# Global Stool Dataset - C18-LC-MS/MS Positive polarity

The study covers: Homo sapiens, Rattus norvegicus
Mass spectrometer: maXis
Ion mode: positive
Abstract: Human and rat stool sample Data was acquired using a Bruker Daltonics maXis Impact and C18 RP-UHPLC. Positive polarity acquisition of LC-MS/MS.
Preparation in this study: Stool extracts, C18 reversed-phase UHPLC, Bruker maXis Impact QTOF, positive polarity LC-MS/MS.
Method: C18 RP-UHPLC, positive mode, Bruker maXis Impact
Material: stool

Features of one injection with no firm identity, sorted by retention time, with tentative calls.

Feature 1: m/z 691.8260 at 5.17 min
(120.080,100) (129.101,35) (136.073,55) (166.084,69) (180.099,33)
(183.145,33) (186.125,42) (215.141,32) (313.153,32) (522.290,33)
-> By mass alone: 120.080 C8H10N+. Commonly read as 120.080 (phenylalanine immonium), though other structures fit. No formula scored well. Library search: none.

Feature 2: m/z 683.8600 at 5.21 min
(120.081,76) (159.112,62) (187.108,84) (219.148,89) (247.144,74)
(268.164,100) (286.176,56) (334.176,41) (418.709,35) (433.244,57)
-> By mass alone: 120.081 C8H10N+. Commonly read as 120.081 (phenylalanine immonium), though other structures fit. No formula scored well. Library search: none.

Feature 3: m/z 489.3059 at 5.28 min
(120.082,21) (146.118,15) (159.091,12)[C10H11N2+] (166.087,12) (180.101,17)[C10H14NO2+]
(243.169,100)[C12H23N2O3+] (244.174,25) (255.112,12)[C15H15N2O2+] (306.141,12) (390.240,11)
-> Best ion formula, uncertain: C26H41N4O5+.

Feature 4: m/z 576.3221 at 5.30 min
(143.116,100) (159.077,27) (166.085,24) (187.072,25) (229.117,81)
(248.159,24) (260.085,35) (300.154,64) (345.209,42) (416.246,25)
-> No formula scored well. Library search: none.

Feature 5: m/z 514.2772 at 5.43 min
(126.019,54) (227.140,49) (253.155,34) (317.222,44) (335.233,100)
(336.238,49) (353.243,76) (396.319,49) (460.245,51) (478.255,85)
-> Losses from the precursor: 2 H2O to 478.255, 3 H2O to 460.245. By mass alone: 126.019 C5H4NO3+. Tentative formulas, best first: C27H41NNaO7+, score 0.11. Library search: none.

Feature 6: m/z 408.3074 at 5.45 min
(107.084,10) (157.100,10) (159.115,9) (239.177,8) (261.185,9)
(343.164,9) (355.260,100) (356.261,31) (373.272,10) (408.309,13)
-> By mass alone: 157.100 C12H13+. No formula scored well. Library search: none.

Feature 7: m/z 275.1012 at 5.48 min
(94.064,12)[C6H8N+ (loss of C8H7NO4)] (108.047,11) (186.092,11)[C12H12NO+ (loss of C2H3NO3)] (201.102,30)[C12H13N2O+ (loss of C2H2O3)] (213.102,19)[C13H13N2O+ (loss of CH2O3)]
(229.096,61)[C13H13N2O2+ (loss of CH2O2)] (230.097,16) (257.090,100)[C14H13N2O3+ (loss of H2O)] (258.096,10) (275.101,16)[C14H15N2O4+ (precursor)]
-> C14H15N2O4+; most likely C14H14N2O4 as [M+H]+. No structure assigned.

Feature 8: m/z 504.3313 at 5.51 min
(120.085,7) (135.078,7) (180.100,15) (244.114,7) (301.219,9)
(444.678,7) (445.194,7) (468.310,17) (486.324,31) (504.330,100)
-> Losses from the precursor: 2 H2O to 468.310. No formula scored well. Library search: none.

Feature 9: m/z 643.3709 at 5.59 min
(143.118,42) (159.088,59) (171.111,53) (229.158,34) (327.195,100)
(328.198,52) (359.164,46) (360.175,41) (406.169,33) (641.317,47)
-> By mass alone: 143.118 C7H15N2O+. No formula scored well. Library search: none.

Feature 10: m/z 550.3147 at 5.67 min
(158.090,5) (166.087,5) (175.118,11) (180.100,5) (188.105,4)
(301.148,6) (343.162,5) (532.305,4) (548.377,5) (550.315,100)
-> Losses from the precursor: H2O to 532.305. No formula scored well. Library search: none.

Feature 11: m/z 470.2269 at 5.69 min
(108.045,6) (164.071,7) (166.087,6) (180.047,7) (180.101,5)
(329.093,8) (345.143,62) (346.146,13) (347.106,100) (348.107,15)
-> By mass alone: 166.087 C9H12NO2+, 108.045 C6H6NO+. No formula scored well. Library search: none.

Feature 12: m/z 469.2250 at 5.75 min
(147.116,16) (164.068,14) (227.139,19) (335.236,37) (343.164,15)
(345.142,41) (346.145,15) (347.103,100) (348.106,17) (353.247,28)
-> By mass alone: 147.116 C11H15+. No formula scored well. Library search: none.

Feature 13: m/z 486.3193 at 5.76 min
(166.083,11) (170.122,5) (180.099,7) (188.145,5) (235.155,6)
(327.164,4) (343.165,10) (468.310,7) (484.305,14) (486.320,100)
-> Best ion formula, uncertain: C29H44NO5+. This scan alone may not settle the call.

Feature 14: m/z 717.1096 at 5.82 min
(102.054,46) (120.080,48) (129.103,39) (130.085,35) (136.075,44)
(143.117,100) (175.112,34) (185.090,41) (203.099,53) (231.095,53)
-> By mass alone: 120.080 C8H10N+, 102.054 C4H8NO2+. Commonly read as 120.080 (phenylalanine immonium), though other structures fit. No formula scored well. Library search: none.

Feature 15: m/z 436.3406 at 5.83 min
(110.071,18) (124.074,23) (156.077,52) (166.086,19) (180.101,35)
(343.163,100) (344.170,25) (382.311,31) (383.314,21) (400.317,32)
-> Best ion formula, uncertain: C26H46NO4+. Much of the strong signal is not assigned to this ion.

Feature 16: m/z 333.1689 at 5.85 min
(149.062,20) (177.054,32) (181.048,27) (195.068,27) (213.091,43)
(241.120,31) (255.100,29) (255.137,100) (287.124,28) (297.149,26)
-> No formula scored well. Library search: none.

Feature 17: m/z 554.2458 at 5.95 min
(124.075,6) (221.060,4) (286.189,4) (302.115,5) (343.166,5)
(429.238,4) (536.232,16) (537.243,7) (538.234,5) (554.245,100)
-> Losses from the precursor: H2O to 536.232. No formula scored well. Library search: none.

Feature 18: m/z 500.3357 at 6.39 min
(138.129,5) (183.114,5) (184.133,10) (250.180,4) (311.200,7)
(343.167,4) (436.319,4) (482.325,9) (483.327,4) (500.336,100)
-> Best ion formula, uncertain: C30H46NO5+.

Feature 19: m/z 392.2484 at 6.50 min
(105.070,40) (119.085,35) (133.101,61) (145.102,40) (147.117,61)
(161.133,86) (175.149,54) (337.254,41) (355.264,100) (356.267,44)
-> By mass alone: 161.133 C12H17+, 147.117 C11H15+, 145.102 C11H13+, 133.101 C10H13+, 119.085 C9H11+, 105.070 C8H9+. No formula scored well. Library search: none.

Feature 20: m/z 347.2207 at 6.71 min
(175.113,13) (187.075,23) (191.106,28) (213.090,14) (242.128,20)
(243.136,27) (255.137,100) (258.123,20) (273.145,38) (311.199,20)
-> Best ion formula, uncertain: C21H31O4+. Much of the strong signal is not assigned to this ion.

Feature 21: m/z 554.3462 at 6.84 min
(121.100,15)[C9H13+] (145.100,17)[C11H13+] (159.117,23)[C12H15+] (213.163,18)[C16H21+] (241.194,16)[C18H25+]
(253.191,21) (255.209,16)[C19H27+] (379.297,52)[C27H39O+ (loss of C6H9NO5)] (395.224,20) (504.311,100)[C32H42NO4+ (loss of CH6O2)]
-> Best ion formula, uncertain: C33H48NO6+. This ion alone may not settle the call.

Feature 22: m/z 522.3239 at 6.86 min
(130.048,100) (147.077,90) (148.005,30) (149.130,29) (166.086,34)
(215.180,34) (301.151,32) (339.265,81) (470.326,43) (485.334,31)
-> Best ion formula, uncertain: C29H48NO5S+. This scan alone may not settle the call.

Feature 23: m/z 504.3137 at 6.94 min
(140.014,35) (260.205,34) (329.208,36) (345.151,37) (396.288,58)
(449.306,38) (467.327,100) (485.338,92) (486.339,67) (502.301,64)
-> Best ion formula, uncertain: C29H46NO4S+. May be an in-source fragment.

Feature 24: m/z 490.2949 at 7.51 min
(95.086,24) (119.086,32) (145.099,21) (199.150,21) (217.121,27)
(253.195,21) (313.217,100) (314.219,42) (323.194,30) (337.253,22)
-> By mass alone: 119.086 C9H11+, 95.086 C7H11+. No formula scored well. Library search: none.

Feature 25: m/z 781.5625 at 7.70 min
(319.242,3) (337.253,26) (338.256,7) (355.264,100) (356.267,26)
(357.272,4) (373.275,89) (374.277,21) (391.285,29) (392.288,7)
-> Ion formula C48H77O8+; adduct and structure open.

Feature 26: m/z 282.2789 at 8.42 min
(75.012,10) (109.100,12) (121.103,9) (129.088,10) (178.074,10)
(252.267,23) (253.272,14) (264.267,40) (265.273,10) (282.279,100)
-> Ion formula C18H36NO+; adduct and structure open.

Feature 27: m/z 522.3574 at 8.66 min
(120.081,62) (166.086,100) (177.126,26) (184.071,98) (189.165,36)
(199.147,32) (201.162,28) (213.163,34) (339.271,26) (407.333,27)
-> By mass alone: 120.081 C8H10N+. Commonly read as 120.081 (phenylalanine immonium), though other structures fit. No formula scored well. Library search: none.

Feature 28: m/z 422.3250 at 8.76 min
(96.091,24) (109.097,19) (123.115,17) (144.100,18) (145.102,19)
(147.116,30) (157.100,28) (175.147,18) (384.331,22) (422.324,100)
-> Best ion formula, uncertain: C25H44NO4+. Much of the strong signal is not assigned to this ion.

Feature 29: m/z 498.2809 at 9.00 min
(98.982,6) (125.000,5)[C2H6O4P+] (155.010,14)[C3H8O5P+] (173.021,7)[C3H10O6P+] (184.073,100)[C5H15NO4P+]
(185.079,8) (239.235,7)[C16H31O+] (313.273,100)[C19H37O3+ (loss of C3H8NO6P)] (314.276,21) (326.271,12)
-> A weak lead: LPS 16:0, C22H44NO9P, [M+H]+.

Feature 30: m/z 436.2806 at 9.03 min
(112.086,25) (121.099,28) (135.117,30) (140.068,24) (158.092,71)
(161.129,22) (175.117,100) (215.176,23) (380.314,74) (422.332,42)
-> By mass alone: 158.092 C6H12N3O2+, 135.117 C10H15+. No formula scored well. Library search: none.

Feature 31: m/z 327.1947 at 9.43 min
(119.088,21) (131.087,21) (133.103,32) (161.095,51)[C11H13O+ (loss of C10H14O2)] (193.121,100)[C12H17O2+ (loss of C9H10O)]
(217.122,35)[C14H17O2+ (loss of C7H10O)] (231.137,59)[C15H19O2+ (loss of C6H8O)] (243.135,52) (299.199,31)[C20H27O2+ (loss of CO)] (327.192,25)[C21H27O3+ (precursor)]
-> Best ion formula, uncertain: C21H27O3+.
Possible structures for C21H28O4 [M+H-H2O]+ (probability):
11-Nor-9-carboxy-.DELTA.9-THC, CCCCCc1cc(O)c2c(c1)OC(C)(C)C1CCC(C(=O)O)=CC21: 30%
something else: 70%

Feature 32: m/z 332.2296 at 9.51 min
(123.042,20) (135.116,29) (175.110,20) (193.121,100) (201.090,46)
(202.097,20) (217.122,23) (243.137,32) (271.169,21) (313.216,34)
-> By mass alone: 135.116 C10H15+. No formula scored well. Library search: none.

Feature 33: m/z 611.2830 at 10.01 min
(202.083,46)[C10H13NNaO2+] (301.137,49) (309.120,18) (311.139,21) (313.151,100)
(314.155,22) (325.153,39) (326.156,21)[C14H25NNaO6+] (335.126,41) (486.197,18)[C26H29N3NaO5+ (loss of C7H11NO)]
-> C33H40N4NaO6+; most likely C33H40N4O6 as [M+Na]+. No structure assigned. This scan alone may not settle the call.
Possible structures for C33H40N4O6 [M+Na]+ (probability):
C=CC1=C(C)C(Cc2[nH]c(Cc3[nH]c(CC4NC(=O)C(C)=C4C=C)c(C)c3CCC(=O)O)c(CCC(=O)O)c2C)NC1=O: 23%
something else: 77%

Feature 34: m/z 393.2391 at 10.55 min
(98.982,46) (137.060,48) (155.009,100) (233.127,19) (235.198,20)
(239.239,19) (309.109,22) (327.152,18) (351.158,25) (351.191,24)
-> Best ion formula, uncertain: C19H38O6P+. Much of the strong signal is not assigned to this ion.
